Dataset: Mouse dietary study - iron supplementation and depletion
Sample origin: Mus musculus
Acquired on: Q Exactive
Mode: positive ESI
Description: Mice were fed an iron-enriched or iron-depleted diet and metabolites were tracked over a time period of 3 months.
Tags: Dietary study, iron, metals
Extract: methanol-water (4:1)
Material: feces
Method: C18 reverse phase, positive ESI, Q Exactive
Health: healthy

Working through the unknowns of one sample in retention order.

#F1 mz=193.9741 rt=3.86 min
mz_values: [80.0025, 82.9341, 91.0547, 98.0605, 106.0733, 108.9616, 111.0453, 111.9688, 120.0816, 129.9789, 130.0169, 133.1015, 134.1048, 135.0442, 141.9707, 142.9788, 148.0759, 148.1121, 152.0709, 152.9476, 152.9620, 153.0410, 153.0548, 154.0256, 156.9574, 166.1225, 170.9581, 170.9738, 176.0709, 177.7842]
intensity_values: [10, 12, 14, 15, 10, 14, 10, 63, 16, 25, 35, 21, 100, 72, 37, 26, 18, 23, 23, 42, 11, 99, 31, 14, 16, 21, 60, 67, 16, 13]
Reads as inorganic or metal-containing ion. A better scan would help confirm this. Confidence 0.78.

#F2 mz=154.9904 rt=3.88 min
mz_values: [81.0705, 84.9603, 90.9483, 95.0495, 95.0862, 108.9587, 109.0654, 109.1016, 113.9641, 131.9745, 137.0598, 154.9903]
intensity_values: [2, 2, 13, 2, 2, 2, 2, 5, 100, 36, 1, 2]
Likely iron adduct ion: FeC4H7N2O+. Confidence 0.92.

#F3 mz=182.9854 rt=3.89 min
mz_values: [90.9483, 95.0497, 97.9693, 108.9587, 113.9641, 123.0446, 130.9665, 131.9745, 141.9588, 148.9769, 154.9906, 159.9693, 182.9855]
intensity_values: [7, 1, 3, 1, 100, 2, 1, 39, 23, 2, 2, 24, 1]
Reads as inorganic or metal-containing ion. Confidence 0.80.

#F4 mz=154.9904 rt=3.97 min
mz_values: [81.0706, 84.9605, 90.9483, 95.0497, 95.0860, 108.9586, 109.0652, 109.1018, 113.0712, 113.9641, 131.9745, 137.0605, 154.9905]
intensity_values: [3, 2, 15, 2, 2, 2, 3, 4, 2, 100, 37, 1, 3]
Likely iron adduct ion: FeC4H7N2O+. Confidence 0.92.

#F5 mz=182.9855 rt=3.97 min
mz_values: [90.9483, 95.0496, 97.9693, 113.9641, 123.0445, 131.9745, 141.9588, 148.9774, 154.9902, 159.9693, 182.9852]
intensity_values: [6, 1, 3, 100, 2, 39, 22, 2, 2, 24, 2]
Reads as inorganic or metal-containing ion. Confidence 0.80.

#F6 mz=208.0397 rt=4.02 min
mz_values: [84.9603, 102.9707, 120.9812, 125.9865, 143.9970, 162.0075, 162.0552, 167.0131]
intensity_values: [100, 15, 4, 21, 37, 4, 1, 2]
Likely calcium adduct ion: CaC7H10N3O2+. Confidence 0.80.

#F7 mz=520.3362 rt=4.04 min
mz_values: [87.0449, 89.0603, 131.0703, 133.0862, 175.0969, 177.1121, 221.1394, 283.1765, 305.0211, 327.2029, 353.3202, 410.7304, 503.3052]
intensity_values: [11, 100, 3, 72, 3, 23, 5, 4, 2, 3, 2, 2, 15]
Small ions: 133.0862 C6H13O3+, 89.0603 C4H9O2+, 87.0449 C4H7O2+. Formula candidates: C24H52NNaO7P+ 0.11.

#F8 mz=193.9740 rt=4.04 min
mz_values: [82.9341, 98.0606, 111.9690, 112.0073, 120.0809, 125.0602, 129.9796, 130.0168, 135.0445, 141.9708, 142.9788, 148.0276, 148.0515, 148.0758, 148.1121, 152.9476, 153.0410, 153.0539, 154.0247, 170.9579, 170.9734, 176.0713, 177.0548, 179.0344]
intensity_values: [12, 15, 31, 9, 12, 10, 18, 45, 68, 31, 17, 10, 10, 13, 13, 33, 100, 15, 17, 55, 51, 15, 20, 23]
Reads as inorganic or metal-containing ion. A better scan would help confirm this. Confidence 0.78.
